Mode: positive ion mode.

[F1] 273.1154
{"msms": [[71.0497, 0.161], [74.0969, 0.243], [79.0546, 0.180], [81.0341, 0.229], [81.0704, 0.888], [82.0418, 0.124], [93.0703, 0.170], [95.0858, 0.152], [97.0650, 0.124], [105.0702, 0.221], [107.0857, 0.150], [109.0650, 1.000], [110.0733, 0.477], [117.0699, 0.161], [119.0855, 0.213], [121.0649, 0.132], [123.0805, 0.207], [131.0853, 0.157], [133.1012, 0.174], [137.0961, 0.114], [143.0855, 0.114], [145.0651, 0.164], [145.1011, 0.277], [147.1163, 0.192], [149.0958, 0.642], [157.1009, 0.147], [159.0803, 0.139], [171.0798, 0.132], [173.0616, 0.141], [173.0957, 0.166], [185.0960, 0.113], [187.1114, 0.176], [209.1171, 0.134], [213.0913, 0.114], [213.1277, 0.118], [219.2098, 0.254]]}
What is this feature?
Low-mass fragments fit 145.1011 C11H13+, 143.0855 C11H11+, 137.0961 C9H13O+, 133.1012 C10H13+, 123.0805 C8H11O+, 121.0649 C8H9O+, 119.0855 C9H11+, 117.0699 C9H9+, 109.0650 C7H9O+, 107.0857 C8H11+, 105.0702 C8H9+, 97.0650 C6H9O+, 95.0858 C7H11+, 93.0703 C7H9+, 81.0704 C6H9+, 81.0341 C5H5O+, 79.0546 C6H7+, 71.0497 C4H7O+. Formula: undetermined. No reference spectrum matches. RT 2.9 min.

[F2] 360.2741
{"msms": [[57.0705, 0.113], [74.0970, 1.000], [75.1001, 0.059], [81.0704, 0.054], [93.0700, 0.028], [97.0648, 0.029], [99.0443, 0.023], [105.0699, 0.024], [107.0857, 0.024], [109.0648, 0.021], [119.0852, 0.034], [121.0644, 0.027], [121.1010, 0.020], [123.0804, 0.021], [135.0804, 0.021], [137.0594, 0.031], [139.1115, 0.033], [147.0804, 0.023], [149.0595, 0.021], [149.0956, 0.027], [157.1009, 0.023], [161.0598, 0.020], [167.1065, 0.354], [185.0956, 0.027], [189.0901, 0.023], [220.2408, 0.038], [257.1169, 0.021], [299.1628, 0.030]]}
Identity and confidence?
Tentative composition C19H38NO5+. RT 2.9 min.
Annotated peaks: 57.0705: C4H9+ | 81.0704: C6H9+ | 167.1065: C10H15O2+

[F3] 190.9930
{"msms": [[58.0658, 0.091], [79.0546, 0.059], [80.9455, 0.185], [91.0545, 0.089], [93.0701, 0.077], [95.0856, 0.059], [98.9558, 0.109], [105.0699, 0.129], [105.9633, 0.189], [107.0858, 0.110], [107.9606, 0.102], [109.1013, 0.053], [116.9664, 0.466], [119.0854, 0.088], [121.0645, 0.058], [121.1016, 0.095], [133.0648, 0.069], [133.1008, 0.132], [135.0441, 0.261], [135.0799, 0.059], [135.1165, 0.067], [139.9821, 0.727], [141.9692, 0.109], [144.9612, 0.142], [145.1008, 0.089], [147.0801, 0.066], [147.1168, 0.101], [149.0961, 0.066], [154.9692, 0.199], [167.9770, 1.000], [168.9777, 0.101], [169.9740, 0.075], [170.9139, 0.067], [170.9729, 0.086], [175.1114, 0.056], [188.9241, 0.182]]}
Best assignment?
Reads as inorganic or metal-containing ion. RT 3.0 min.

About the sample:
Source given for the study: environmental samples
MS platform: Q Exactive HF
Preparation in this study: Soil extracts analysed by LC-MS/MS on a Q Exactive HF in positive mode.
Material: forest soil
Setting: forest
Method: positive mode LC-MS/MS, Q Exactive HF
Title: Tuebingen Forest Soil Meta-Metabolome
